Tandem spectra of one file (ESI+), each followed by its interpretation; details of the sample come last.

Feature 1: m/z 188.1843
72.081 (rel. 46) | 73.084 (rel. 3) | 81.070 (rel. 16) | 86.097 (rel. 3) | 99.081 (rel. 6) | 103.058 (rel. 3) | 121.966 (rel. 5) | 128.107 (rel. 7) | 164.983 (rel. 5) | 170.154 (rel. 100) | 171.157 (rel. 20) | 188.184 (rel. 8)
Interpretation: C10H23N2O+; most likely C10H22N2O as [M+H]+. No structure assigned. Class: Carboximidic acids and derivatives. What was isolated is the M+1 isotope of that ion. (p = 0.90). Eluted at 98 s.

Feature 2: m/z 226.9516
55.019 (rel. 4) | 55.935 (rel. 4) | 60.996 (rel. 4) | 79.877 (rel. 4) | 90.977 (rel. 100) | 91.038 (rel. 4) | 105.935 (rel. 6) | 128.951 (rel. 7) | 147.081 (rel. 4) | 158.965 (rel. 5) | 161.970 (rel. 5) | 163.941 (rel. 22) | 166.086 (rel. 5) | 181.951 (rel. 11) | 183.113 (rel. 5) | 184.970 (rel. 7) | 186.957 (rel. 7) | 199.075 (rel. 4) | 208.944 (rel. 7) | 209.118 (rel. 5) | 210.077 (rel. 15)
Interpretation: Reads as inorganic or metal-containing ion. (p = 0.80). Eluted at 99 s.

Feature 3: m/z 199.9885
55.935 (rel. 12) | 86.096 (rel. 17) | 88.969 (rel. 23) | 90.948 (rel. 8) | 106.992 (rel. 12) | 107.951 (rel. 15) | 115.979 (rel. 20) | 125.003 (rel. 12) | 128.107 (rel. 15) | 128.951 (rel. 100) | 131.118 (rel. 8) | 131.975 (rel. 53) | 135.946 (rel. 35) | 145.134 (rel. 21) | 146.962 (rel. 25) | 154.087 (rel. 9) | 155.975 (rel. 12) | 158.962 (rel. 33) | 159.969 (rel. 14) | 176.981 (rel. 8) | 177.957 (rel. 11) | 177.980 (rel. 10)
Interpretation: Reads as inorganic or metal-containing ion. (p = 0.80). Eluted at 99 s.

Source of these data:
Organism: Homo sapiens
Mass spectrometer: Q Exactive
Study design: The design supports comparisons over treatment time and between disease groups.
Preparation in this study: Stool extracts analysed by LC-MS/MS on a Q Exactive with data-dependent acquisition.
Material: feces
Time: week 6
Clinical group: Crohn's disease
Project: Untargeted Metabolomics Samples UCSD
Keywords: untargeted metabolomics, LCMS
